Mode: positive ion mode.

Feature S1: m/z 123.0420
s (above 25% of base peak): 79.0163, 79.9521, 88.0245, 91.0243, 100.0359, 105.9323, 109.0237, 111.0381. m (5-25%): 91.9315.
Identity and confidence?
Ion formula probably C5H8NaO2+. This ion alone may not settle the call. Much of the strong signal is not assigned to this ion. RT = 87 s

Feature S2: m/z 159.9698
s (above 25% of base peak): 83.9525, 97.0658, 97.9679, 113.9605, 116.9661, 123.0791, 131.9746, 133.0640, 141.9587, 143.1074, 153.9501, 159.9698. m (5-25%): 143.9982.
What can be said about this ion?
Ion formula probably C4H2NO4S+. The call may need more than this one scan. RT = 98 s

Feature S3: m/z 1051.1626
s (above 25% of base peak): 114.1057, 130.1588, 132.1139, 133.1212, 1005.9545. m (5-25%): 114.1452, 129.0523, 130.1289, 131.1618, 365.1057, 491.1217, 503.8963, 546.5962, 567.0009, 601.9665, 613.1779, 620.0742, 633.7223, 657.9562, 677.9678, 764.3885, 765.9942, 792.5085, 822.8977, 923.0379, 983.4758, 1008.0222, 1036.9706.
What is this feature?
No formula scored well. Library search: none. RT = 147 s

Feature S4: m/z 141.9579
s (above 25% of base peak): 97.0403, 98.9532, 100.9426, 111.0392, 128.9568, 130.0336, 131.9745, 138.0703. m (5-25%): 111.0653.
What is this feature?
No formula scored well. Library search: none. RT = 162 s

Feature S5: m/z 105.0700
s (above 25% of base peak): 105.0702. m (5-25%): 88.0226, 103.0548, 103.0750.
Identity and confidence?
Composition C8H9+; not identified further. This scan alone may not settle the call. RT = 180 s

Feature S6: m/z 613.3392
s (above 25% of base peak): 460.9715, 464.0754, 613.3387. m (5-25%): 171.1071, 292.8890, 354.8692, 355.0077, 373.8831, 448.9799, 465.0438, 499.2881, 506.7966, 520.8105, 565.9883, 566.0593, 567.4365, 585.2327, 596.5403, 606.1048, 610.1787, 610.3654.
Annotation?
Ion formula probably C26H54NaO14+. This ion alone may not settle the call. Much of the strong signal is not assigned to this ion. RT = 182 s

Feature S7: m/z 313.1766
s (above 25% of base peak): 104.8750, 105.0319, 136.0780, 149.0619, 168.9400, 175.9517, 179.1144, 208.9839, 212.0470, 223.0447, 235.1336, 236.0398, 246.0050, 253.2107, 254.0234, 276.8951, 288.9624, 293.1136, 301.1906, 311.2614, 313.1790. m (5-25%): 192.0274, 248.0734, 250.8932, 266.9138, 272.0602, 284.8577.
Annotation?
Ion formula probably C18H26NaO3+. This ion alone may not settle the call. Much of the strong signal is not assigned to this ion. RT = 188 s

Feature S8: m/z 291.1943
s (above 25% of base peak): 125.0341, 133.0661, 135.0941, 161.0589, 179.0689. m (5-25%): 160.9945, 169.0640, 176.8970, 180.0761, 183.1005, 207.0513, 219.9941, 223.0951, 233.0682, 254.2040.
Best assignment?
C18H27O3+; most likely C18H26O3 as [M+H]+. No structure assigned. RT = 215 s

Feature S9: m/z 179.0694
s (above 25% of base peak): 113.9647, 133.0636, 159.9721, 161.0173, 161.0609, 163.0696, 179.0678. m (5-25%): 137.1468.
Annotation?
C10H11O3+; most likely C10H10O3 as [M+H]+. No structure assigned. RT = 247 s

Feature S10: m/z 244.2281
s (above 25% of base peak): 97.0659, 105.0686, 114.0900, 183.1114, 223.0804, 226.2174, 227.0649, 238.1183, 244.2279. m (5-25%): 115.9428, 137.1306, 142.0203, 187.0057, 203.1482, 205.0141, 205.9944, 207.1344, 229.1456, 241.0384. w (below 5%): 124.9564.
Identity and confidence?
Ion formula probably C14H30NO2+. Much of the strong signal is not assigned to this ion. RT = 272 s

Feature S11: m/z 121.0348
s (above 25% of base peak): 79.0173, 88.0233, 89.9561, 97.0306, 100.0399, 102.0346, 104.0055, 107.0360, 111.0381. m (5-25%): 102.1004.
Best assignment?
No formula scored well. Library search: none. RT = 311 s

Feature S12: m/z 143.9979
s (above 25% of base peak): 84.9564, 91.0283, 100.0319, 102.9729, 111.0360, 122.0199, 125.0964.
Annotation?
Reads as inorganic or metal-containing ion. This scan alone may not settle the call. RT = 312 s

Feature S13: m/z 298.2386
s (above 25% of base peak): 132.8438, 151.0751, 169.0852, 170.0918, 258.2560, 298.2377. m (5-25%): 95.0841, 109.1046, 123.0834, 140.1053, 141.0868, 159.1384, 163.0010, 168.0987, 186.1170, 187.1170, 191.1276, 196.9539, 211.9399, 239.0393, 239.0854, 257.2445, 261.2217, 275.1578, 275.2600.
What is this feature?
Ion formula probably C17H32NO3+. Much of the strong signal is not assigned to this ion. RT = 312 s

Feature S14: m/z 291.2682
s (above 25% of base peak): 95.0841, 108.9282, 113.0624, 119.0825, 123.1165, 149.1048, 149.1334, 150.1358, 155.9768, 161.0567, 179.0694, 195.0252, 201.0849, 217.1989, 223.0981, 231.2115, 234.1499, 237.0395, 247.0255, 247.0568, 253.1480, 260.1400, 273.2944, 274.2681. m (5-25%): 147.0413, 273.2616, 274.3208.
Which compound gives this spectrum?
Ion formula probably C20H35O+. Much of the strong signal is not assigned to this ion. RT = 329 s

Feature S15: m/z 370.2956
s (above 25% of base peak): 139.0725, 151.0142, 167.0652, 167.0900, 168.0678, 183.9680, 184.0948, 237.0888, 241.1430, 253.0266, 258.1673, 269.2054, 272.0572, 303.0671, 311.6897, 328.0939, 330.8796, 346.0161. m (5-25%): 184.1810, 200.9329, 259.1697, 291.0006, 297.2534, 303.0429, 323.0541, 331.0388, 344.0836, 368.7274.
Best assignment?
Ion formula probably C21H40NO4+. Much of the strong signal is not assigned to this ion. RT = 368 s

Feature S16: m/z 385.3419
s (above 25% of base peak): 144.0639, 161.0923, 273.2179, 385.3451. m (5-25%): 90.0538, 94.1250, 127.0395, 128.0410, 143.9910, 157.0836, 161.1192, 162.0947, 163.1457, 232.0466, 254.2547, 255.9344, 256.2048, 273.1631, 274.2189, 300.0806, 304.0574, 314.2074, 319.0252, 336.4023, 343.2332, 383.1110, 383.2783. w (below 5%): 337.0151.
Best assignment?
Tentative formulas, best first: C22H45N2O3+ (44% of fragment height). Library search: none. RT = 369 s

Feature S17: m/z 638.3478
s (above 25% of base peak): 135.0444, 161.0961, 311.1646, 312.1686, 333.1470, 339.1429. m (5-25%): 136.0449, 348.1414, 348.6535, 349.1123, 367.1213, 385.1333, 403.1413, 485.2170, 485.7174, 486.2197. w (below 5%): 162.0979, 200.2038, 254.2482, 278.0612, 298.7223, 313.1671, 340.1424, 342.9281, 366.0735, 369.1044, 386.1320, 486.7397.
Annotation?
Likely Avobenzone, COc1ccc(C(=O)CC(=O)c2ccc(C(C)(C)C)cc2)cc1 (C20H22O3, [2M+NH4]+). This ion alone may not settle the call. RT = 375 s.
Assigned peaks: 348.1414 C18H22NO6+ | 333.1470 C22H21O3+ | 311.1646 C20H23O3+ | 161.0961 C11H13O+ (piece *C(=O)c1ccc(C(C)(C)C)cc1) | 135.0444 C8H7O2+ methylenedioxybenzyl or methoxybenzoyl

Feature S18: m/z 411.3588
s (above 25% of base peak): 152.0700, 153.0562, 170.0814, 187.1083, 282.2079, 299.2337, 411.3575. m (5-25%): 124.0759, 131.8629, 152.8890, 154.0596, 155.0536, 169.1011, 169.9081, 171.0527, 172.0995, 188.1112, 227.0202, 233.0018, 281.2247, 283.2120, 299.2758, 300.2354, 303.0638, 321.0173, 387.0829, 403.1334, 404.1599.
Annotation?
Tentative formulas, best first: C24H47N2O3+ (64% of fragment height). If right, neutral C24H46N2O3, [M+H]+. Under C24H47N2O3+: fragment formulas: 299.2337 C16H31N2O3+, 282.2079 C16H28NO3+, 187.1083 C8H15N2O3+, 170.0814 C8H12NO3+, 169.1011 C13H13+, 152.0700 C8H10NO2+, 124.0759 C7H10NO+. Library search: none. RT = 376 s

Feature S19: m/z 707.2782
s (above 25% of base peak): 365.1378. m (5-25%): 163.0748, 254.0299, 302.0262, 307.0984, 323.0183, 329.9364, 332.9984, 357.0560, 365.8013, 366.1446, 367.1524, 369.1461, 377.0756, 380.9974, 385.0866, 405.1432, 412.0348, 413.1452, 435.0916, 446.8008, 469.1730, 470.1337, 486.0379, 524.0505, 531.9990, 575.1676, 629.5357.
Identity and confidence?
Tentatively Di(propylene glycol) dibenzoate, CC(COCC(C)OC(=O)c1ccccc1)OC(=O)c1ccccc1 (C20H22O5, [2M+Na]+). This ion alone may not settle the call. RT = 379 s.
Assigned peaks: 575.1676 C33H28NaO8+ | 469.1730 C31H26NaO3+ | 413.1452 C19H25O10+ | 405.1432 C26H22NaO3+ | 377.0756 C23H14NaO4+ | 163.0748 C10H11O2+

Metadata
Species named by the depositors: Homo sapiens
Mass spectrometer: maXis
Method: UPLC-Q-TOF maXis positive mode
Material: personal beauty product
Project: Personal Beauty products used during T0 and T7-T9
